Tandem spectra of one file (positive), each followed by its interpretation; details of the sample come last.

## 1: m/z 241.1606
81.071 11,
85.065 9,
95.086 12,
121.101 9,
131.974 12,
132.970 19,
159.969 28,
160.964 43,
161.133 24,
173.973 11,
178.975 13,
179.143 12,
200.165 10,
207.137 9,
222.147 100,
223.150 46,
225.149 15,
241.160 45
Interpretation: Fragments with one fitting formula: 161.133 C12H17+, 121.101 C9H13+, 95.086 C7H11+, 85.065 C5H9O+, 81.071 C6H9+. No formula scored well. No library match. Eluted at 3.4 min.

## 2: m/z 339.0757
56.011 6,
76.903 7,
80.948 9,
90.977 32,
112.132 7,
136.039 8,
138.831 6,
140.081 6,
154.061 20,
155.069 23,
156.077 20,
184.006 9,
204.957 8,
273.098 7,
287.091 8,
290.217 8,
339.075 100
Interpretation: Likely formula C13H14N4O5S ([M+H]+, ion C13H15N4O5S+). Eluted at 3.3 min.

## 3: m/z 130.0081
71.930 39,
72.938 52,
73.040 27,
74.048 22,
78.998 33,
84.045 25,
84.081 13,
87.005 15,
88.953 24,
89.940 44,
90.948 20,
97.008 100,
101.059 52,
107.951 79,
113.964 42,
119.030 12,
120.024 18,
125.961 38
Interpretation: No formula scored well. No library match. Eluted at 0.4 min.

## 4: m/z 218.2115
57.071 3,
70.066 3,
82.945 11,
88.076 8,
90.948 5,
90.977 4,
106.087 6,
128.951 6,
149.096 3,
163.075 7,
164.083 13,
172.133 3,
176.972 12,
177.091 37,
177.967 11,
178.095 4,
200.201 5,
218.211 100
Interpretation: Ion formula C12H28NO2+; adduct and structure open. Eluted at 3.0 min.

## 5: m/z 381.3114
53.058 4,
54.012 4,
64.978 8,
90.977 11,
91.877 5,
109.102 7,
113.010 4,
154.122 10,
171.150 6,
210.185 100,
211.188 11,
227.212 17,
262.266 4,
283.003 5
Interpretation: Fragments with one fitting formula: 171.150 C9H19N2O+, 109.102 C8H13+. No formula scored well. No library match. Eluted at 4.1 min.

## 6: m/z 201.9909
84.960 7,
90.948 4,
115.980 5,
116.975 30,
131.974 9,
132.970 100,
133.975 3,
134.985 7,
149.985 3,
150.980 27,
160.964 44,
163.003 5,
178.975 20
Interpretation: Reads as inorganic or metal-containing ion. Confidence 0.80. Eluted at 9.9 min.

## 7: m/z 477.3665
90.977 13,
96.076 4,
96.922 5,
132.849 5,
140.167 5,
250.178 100 (C13H25NNaO2+),
251.182 18,
349.433 5,
360.390 6,
439.811 7
Interpretation: Tentatively 13-aminotridec-8-enoic acid, NCCCCC=CCCCCCCC(=O)O or a related isomer (C13H25NO2, [2M+Na]+). Another ion of the same compound would help confirm this. Confidence 0.62. Eluted at 4.1 min.

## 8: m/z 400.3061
57.071 42 (C4H9+ (piece *C(C)(C)C)),
89.060 42,
90.977 7,
91.888 6,
91.977 5,
121.065 59 (C8H9O+),
128.954 18,
133.086 22,
147.081 9 (C10H11O+),
165.091 41 (C10H13O2+),
209.117 10 (C12H17O3+),
249.298 6,
268.916 5,
271.154 100 (C14H23O5+ (piece *c1ccc(OCCOCCOCCOCCO)cc1)),
272.158 12,
297.050 5,
383.279 11,
389.085 6
Interpretation: Likely Triton X-45(n=4), CC(C)(C)CC(C)(C)c1ccc(OCCOCCOCCOCCO)cc1 (C22H38O5, [M+NH4]+). Confidence 0.77. Eluted at 5.5 min.
Candidates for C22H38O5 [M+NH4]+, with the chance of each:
- Triton X-45(n=4), CC(C)(C)CC(C)(C)c1ccc(OCCOCCOCCOCCO)cc1 (0.77)
- not listed (0.23)

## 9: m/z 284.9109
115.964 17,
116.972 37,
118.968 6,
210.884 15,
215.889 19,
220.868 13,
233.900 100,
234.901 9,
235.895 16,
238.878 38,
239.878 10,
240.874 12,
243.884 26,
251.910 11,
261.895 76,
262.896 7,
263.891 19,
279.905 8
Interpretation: Reads as inorganic or metal-containing ion. Confidence 0.80. Eluted at 7.5 min.

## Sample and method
Mass spectrometer: Q Exactive
Study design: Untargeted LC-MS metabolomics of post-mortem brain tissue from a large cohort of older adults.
Run type: blank
Study: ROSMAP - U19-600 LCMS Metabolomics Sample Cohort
Keywords: brain
